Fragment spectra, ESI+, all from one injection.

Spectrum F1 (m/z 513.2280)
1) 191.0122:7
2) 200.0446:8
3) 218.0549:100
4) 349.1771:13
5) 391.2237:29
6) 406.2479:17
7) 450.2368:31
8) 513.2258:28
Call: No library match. Tentative formulas, best first: C27H38NaO6S+, score 0.24. Eluted at 6.6 min.

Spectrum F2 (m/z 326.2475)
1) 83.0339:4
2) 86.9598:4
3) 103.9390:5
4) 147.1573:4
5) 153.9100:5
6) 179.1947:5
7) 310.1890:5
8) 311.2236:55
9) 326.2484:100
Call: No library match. Tentative formulas, best first: C22H32NO+, score 0.39. Eluted at 6.8 min.

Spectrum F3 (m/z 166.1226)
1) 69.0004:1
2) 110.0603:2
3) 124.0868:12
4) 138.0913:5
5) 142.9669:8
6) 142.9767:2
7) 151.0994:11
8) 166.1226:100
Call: Best ion formula, uncertain: C10H16NO+. Eluted at 4.3 min.

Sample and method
Source given for the study: environmental samples
Mass spectrometer: Q Exactive
Preparation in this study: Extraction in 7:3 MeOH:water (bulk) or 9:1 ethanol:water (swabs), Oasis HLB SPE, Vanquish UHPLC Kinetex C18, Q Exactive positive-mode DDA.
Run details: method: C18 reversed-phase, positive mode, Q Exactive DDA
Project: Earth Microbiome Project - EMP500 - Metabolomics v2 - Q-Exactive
